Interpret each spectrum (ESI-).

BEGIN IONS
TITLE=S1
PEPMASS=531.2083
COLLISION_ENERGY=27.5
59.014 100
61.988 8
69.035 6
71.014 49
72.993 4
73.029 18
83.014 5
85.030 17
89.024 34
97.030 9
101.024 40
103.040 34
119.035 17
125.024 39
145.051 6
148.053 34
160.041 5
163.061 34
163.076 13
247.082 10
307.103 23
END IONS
Tentatively Eugenol rutinoside, C=CCc1ccc(OC2OC(COC3OC(C)C(O)C(O)C3O)C(O)C(O)C2O)c(OC)c1 or a related isomer (C22H32O11, [M+CH3COO]-).
Annotated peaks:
  59.014 = C2H3O2-
  69.035 = C4H5O-
  71.014 = C3H3O2-
  72.993 = C2HO3-
  73.029 = C3H5O2-
  83.014 = C4H3O2-
  85.030 = C4H5O2-
  89.024 = C3H5O3-
  97.030 = C5H5O2-
  101.024 = C4H5O3-
  103.040 = C4H7O3-
  119.035 = C4H7O4-
  125.024 = C6H5O3-
  145.051 = C6H9O4-
  148.053 = C9H8O2-•
  163.061 = C6H11O5-
  163.076 = C10H11O2-
  247.082 = C10H15O7-
  307.103 = C12H19O9-
Structure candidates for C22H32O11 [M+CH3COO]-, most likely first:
  Eugenol rutinoside, C=CCc1ccc(OC2OC(COC3OC(C)C(O)C(O)C3O)C(O)C(O)C2O)c(OC)c1 0.17
  other 0.83

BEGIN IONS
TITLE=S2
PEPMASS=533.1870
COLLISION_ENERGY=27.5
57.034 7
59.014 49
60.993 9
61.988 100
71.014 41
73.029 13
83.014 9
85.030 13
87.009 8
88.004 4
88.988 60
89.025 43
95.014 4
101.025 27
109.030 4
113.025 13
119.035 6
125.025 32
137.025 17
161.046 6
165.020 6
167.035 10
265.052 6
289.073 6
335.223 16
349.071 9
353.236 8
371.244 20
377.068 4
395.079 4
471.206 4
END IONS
Tentative composition C23H33O14-.
Annotated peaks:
  57.034 = C3H5O-
  59.014 = C2H3O2-
  60.993 = CHO3-
  71.014 = C3H3O2-
  73.029 = C3H5O2-
  83.014 = C4H3O2-
  85.030 = C4H5O2-
  87.009 = C3H3O3-
  88.988 = C2HO4-
  89.025 = C3H5O3-
  95.014 = C5H3O2-
  101.025 = C4H5O3-
  109.030 = C6H5O2-
  113.025 = C5H5O3-
  119.035 = C4H7O4-
  125.025 = C6H5O3-
  137.025 = C7H5O3-
  161.046 = C6H9O5-
  165.020 = C8H5O4-
  167.035 = C8H7O4-
  265.052 = C16H9O4-
  289.073 = C15H13O6-

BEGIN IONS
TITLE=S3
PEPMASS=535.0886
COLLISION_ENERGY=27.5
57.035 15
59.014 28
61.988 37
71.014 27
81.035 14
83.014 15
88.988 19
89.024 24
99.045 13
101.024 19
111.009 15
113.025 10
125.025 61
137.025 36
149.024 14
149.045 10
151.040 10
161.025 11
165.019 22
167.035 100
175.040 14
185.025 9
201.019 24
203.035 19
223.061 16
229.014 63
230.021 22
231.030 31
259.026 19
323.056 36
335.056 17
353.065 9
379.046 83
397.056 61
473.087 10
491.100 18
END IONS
Tentative composition C27H19O12-.
Annotated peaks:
  57.035 = C3H5O-
  59.014 = C2H3O2-
  71.014 = C3H3O2-
  81.035 = C5H5O-
  83.014 = C4H3O2-
  88.988 = C2HO4-
  89.024 = C3H5O3-
  99.045 = C5H7O2-
  101.024 = C4H5O3-
  111.009 = C5H3O3-
  113.025 = C5H5O3-
  125.025 = C6H5O3-
  137.025 = C7H5O3-
  149.024 = C8H5O3-
  151.040 = C8H7O3-
  161.025 = C9H5O3-
  165.019 = C8H5O4-
  167.035 = C8H7O4-
  175.040 = C10H7O3-
  203.035 = C11H7O4-
  223.061 = C11H11O5-
  231.030 = C12H7O5-
  259.026 = C13H7O6-
  323.056 = C18H11O6-
  379.046 = C20H11O8-
  397.056 = C20H13O9-
  491.100 = C26H19O10-

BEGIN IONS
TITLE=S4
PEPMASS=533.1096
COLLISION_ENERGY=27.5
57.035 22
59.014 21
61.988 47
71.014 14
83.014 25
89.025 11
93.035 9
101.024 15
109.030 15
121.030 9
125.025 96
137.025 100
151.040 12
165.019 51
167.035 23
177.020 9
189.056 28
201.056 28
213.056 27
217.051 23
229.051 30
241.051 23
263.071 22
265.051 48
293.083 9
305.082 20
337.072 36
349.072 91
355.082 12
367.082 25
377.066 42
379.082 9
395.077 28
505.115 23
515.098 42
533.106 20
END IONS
Tentative composition C28H21O11-.
Annotated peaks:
  57.035 = C3H5O-
  59.014 = C2H3O2-
  71.014 = C3H3O2-
  83.014 = C4H3O2-
  89.025 = C3H5O3-
  93.035 = C6H5O-
  101.024 = C4H5O3-
  109.030 = C6H5O2-
  121.030 = C7H5O2-
  125.025 = C6H5O3-
  137.025 = C7H5O3-
  151.040 = C8H7O3-
  165.019 = C8H5O4-
  167.035 = C8H7O4-
  177.020 = C9H5O4-
  189.056 = C11H9O3-
  201.056 = C12H9O3-
  213.056 = C13H9O3-
  217.051 = C12H9O4-
  229.051 = C13H9O4-
  241.051 = C14H9O4-
  265.051 = C16H9O4-
  293.083 = C18H13O4-
  337.072 = C19H13O6-
  349.072 = C20H13O6-
  379.082 = C21H15O7-
  395.077 = C21H15O8-
  505.115 = C27H21O10-
  515.098 = C28H19O10-
  533.106 = C28H21O11- precursor

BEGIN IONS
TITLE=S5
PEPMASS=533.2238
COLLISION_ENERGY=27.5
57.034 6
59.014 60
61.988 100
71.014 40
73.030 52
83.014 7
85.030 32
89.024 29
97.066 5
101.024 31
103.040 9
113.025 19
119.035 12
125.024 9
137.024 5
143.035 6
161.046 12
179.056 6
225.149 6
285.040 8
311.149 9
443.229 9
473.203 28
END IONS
Tentative composition C24H37O13-.
Annotated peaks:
  57.034 = C3H5O-
  59.014 = C2H3O2-
  71.014 = C3H3O2-
  73.030 = C3H5O2-
  83.014 = C4H3O2-
  85.030 = C4H5O2-
  89.024 = C3H5O3-
  97.066 = C6H9O-
  101.024 = C4H5O3-
  103.040 = C4H7O3-
  113.025 = C5H5O3-
  119.035 = C4H7O4-
  125.024 = C6H5O3-
  137.024 = C7H5O3-
  143.035 = C6H7O4-
  161.046 = C6H9O5-
  179.056 = C6H11O6-
  225.149 = C13H21O3-
  285.040 = C15H9O6-
  443.229 = C22H35O9-
  473.203 = C22H33O11-

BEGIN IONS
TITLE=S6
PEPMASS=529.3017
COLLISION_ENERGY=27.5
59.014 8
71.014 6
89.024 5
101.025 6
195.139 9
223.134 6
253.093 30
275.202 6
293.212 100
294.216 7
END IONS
A weak lead: MGMG 18:3;O, C27H46O10, [M-H]-.
Annotated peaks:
  59.014 = C2H3O2-
  71.014 = C3H3O2-
  89.024 = C3H5O3-
  101.025 = C4H5O3-
  195.139 = C12H19O2-
  223.134 = C13H19O3-
  253.093 = C9H17O8-
  275.202 = C18H27O2-
  293.212 = C18H29O3-

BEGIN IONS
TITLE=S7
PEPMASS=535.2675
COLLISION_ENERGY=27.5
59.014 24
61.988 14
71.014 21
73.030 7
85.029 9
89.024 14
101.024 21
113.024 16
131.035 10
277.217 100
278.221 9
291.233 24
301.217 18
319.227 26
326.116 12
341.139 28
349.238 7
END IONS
By mass alone: 131.035 C5H7O4-, 113.024 C5H5O3-, 101.024 C4H5O3-, 89.024 C3H5O3-, 85.029 C4H5O2-, 73.030 C3H5O2-, 71.014 C3H3O2-, 59.014 C2H3O2-. Commonly read as 113.024 (hexuronic acid or hexose fragment), though other structures fit. No formula scored well. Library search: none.

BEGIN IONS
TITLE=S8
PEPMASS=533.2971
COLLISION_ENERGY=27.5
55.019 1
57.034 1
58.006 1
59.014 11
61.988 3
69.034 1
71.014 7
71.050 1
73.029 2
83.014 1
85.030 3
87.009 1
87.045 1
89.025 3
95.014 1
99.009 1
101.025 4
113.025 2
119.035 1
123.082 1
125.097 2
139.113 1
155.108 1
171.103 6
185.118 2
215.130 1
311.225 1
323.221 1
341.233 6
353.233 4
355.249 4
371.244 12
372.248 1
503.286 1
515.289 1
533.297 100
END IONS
Ion formula C26H45O11-; adduct and structure open.
Annotated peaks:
  55.019 = C3H3O-
  57.034 = C3H5O-
  59.014 = C2H3O2-
  69.034 = C4H5O-
  71.014 = C3H3O2-
  71.050 = C4H7O-
  73.029 = C3H5O2-
  83.014 = C4H3O2-
  85.030 = C4H5O2-
  87.009 = C3H3O3-
  87.045 = C4H7O2-
  89.025 = C3H5O3-
  95.014 = C5H3O2-
  99.009 = C4H3O3-
  101.025 = C4H5O3-
  113.025 = C5H5O3-
  119.035 = C4H7O4-
  123.082 = C8H11O-
  125.097 = C8H13O-
  139.113 = C9H15O-
  155.108 = C9H15O2-
  171.103 = C9H15O3-
  185.118 = C10H17O3-
  215.130 = C11H19O4-
  353.233 = C20H33O5-
  503.286 = C25H43O10-
  533.297 = C26H45O11- precursor

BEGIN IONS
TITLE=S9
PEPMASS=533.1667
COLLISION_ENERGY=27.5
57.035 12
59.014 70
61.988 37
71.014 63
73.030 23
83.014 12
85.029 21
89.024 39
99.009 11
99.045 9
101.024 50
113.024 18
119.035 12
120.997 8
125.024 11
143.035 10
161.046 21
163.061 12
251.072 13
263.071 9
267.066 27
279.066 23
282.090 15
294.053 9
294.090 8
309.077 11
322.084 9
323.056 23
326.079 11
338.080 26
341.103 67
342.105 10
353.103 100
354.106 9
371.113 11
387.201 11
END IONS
Tentative composition C26H29O12-.
Annotated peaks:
  57.035 = C3H5O-
  59.014 = C2H3O2-
  71.014 = C3H3O2-
  73.030 = C3H5O2-
  83.014 = C4H3O2-
  85.029 = C4H5O2-
  89.024 = C3H5O3-
  99.009 = C4H3O3-
  99.045 = C5H7O2-
  101.024 = C4H5O3-
  113.024 = C5H5O3-
  119.035 = C4H7O4-
  125.024 = C6H5O3-
  143.035 = C6H7O4-
  161.046 = C6H9O5-
  163.061 = C6H11O5-
  251.072 = C16H11O3-
  263.071 = C17H11O3-
  279.066 = C17H11O4-
  282.090 = C17H14O4-•
  309.077 = C18H13O5-
  323.056 = C18H11O6-
  326.079 = C18H14O6-•
  338.080 = C19H14O6-•
  353.103 = C20H17O6-

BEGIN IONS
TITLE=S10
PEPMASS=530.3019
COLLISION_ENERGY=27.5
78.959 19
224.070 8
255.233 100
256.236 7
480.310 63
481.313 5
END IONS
Probably LPC 16:0, C24H50NO7P, as [M+Cl]-.
Annotated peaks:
  255.233 = C16H31O2-

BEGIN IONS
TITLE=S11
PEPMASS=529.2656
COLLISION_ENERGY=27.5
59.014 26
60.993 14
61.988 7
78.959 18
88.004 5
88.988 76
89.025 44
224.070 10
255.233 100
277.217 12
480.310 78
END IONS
By mass alone: 89.025 C3H5O3-, 59.014 C2H3O2-. Commonly read as 89.025 (lactate), though other structures fit. No formula scored well. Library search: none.

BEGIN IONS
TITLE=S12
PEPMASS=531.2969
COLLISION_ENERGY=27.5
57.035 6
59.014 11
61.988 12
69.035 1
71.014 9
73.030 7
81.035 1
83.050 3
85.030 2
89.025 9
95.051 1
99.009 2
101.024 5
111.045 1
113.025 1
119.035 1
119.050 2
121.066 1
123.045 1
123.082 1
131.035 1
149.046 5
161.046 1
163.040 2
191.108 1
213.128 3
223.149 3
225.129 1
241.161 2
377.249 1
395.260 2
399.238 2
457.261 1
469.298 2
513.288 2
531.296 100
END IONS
Tentative composition C30H43O8-.
Annotated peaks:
  57.035 = C3H5O-
  59.014 = C2H3O2-
  69.035 = C4H5O-
  71.014 = C3H3O2-
  73.030 = C3H5O2-
  81.035 = C5H5O-
  83.050 = C5H7O-
  85.030 = C4H5O2-
  89.025 = C3H5O3-
  95.051 = C6H7O-
  99.009 = C4H3O3-
  101.024 = C4H5O3-
  111.045 = C6H7O2-
  113.025 = C5H5O3-
  119.035 = C4H7O4-
  119.050 = C8H7O-
  121.066 = C8H9O-
  123.045 = C7H7O2-
  123.082 = C8H11O-
  131.035 = C5H7O4-
  149.046 = C5H9O5-
  161.046 = C6H9O5-
  163.040 = C9H7O3-
  191.108 = C12H15O2-
  213.128 = C15H17O-
  223.149 = C17H19-
  225.129 = C16H17O-
  241.161 = C17H21O-
  377.249 = C26H33O2-
  395.260 = C26H35O3-
  457.261 = C27H37O6-
  469.298 = C29H41O5-
  513.288 = C30H41O7-
  531.296 = C30H43O8- precursor

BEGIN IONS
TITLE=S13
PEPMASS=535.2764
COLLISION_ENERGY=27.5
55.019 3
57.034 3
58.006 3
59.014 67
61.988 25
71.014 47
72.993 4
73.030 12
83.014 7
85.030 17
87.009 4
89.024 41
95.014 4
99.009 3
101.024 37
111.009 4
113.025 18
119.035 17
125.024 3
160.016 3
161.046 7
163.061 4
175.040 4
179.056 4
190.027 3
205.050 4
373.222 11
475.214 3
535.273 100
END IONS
By mass alone: 161.046 C6H9O5-, 119.035 C4H7O4-, 113.025 C5H5O3-, 111.009 C5H3O3-, 101.024 C4H5O3-, 95.014 C5H3O2-, 89.024 C3H5O3-, 87.009 C3H3O3-, 85.030 C4H5O2-, 83.014 C4H3O2-, 73.030 C3H5O2-, 72.993 C2HO3-, 71.014 C3H3O2-, 59.014 C2H3O2-. Commonly read as 113.025 (hexuronic acid or hexose fragment), 89.024 (lactate), though other structures fit. No formula scored well. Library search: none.

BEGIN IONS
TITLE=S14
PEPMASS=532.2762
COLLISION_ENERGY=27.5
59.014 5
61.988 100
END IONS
Tentative formulas, best first: C25H42NO11- (72% of fragment height). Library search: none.

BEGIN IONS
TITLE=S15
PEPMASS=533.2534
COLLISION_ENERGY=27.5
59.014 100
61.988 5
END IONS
By mass alone: 59.014 C2H3O2-. Tentative formulas, best first: C24H41N2O9S- (87% of fragment height). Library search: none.

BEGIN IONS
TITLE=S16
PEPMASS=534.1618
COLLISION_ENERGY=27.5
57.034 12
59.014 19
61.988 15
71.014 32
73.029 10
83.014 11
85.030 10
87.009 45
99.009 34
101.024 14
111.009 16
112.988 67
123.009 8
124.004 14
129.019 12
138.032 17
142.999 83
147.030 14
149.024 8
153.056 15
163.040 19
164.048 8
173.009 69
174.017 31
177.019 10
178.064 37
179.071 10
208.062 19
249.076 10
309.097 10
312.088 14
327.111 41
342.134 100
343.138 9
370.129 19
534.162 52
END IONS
By mass alone: 149.024 C8H5O3-, 147.030 C5H7O5-, 142.999 C5H3O5-, 129.019 C5H5O4-, 111.009 C5H3O3-, 101.024 C4H5O3-, 99.009 C4H3O3-, 87.009 C3H3O3-, 85.030 C4H5O2-, 83.014 C4H3O2-, 73.029 C3H5O2-, 71.014 C3H3O2-, 59.014 C2H3O2-, 57.034 C3H5O-. No formula scored well. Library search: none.

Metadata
Organism listed for the study: Laurus nobilis
Instrument: Q Exactive
Study: Reference metabolome of Laurus nobilis, several tissues, redundant spectra removed
